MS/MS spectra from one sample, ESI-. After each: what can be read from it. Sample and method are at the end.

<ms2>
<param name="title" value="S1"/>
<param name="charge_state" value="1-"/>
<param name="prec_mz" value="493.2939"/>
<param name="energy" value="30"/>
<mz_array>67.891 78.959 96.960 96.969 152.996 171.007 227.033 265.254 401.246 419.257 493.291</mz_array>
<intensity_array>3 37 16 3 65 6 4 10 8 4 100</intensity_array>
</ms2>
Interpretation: Tentatively the lipid LPG O-18:2 (C24H47O8P, [M-H]-). Observed at 1083 s.
Peak formulas, by exact mass: 78.959 O3P-; 96.969 H2O4P-; 152.996 C3H6O5P-; 171.007 C3H8O6P-; 227.033 C6H12O7P-; 265.254 C18H33O-; 401.246 C21H38O5P- (C3H8O3 lost); 419.257 C21H40O6P- (C3H6O2 lost); 493.291 precursor

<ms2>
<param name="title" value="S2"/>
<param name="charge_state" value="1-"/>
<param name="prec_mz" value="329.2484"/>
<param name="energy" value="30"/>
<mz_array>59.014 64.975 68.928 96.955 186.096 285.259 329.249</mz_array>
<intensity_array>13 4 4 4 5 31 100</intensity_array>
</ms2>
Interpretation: Tentatively the lipid FA 22:5 (C22H34O2, [M-H]-). Observed at 895 s.
Peak formulas, by exact mass: 59.014 C2H3O2-; 285.259 C21H33- (CO2 lost); 329.249 precursor

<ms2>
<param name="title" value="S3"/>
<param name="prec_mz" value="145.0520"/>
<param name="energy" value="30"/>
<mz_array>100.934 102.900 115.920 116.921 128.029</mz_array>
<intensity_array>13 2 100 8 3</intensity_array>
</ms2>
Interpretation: Reads as inorganic or metal-containing ion. The spectrum may be mixed. Observed at 923 s.

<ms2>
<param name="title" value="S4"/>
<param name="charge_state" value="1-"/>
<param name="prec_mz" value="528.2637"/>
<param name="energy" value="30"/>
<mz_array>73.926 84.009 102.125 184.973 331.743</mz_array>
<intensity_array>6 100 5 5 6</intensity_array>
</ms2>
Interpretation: Tentative formulas, best first: C26H42NO8S-, score 0.14; C29H38NO8-, score 0.12. Observed at 997 s.

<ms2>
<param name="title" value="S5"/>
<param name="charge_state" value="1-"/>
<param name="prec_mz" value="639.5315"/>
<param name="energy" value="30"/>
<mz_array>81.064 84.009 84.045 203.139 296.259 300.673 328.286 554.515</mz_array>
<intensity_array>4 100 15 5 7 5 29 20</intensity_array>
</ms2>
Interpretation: Tentative formulas, best first: C37H71N2O6-, score 0.66. Assuming C37H71N2O6-: fragments: 554.515 C34H68NO4-, 328.286 C19H38NO3-, 296.259 C18H34NO2-, 84.045 C4H6NO-, 84.009 C3H2NO2-. Observed at 948 s.

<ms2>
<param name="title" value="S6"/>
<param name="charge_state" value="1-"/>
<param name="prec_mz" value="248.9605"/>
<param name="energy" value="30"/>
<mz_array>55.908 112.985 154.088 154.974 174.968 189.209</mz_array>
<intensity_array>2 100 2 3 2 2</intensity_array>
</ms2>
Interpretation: Reads as inorganic or metal-containing ion. Observed at 1080 s.

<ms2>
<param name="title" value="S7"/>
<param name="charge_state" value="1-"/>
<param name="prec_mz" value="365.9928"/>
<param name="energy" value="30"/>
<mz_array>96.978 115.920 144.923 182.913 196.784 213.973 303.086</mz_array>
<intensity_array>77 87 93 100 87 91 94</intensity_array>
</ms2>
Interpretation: Reads as inorganic or metal-containing ion. Observed at 1081 s.

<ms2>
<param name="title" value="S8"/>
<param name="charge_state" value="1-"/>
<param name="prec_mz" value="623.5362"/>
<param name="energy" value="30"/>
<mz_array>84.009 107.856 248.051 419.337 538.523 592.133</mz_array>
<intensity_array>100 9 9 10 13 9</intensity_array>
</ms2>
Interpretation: Tentative formulas, best first: C37H71N2O5-, score 0.20. Observed at 983 s.

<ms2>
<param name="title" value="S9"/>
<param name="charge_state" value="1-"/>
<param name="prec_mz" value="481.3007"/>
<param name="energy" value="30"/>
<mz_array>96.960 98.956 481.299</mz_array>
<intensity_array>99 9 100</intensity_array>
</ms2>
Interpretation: [M-H]- of C27H46O5S; a weak lead is larsucosterol, CC(CCCC(C)(C)O)C1CCC2C3CC=C4CC(OS(=O)(=O)O)CCC4(C)C3CCC12C or something close to it. Observed at 1082 s.
Chance of each structure for C27H46O5S [M-H]-: larsucosterol, CC(CCCC(C)(C)O)C1CCC2C3CC=C4CC(OS(=O)(=O)O)CCC4(C)C3CCC12C 0.23; CC(C)CCCC(C)C1CCC2C3CC4OC45CC(OS(=O)(=O)O)CCC5(C)C3CCC12C 0.15; hydroxycholesterol 24-sulfate, CC(C)C(CCC(C)C1CCC2C3CC=C4CC(O)CCC4(C)C3CCC12C)OS(=O)(=O)O 0.12; hydroxycholesterol 3-sulfate, CC(C)C(O)CCC(C)C1CCC2C3CC=C4CC(OS(=O)(=O)O)CCC4(C)C3CCC12C 0.06; not listed 0.44
Peak formulas, by exact mass: 96.960 HO4S-; 481.299 precursor

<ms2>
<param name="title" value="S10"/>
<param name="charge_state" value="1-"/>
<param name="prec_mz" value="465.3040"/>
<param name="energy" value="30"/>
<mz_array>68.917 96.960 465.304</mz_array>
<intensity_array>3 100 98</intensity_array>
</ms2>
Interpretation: [M-H]- of C27H46O4S; a weak lead is cholesterol sulfate, CC(C)CCCC(C)C1CCC2C3CC=C4CC(OS(=O)(=O)O)CCC4(C)C3CCC12C or something close to it. Observed at 1080 s.
Chance of each structure for C27H46O4S [M-H]-: cholesterol sulfate, CC(C)CCCC(C)C1CCC2C3CC=C4CC(OS(=O)(=O)O)CCC4(C)C3CCC12C 0.48; not listed 0.52
Peak formulas, by exact mass: 96.960 HO4S-; 465.304 precursor

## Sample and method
Mass spectrometer: Thermo Scientific Q Exactive Plus
Repository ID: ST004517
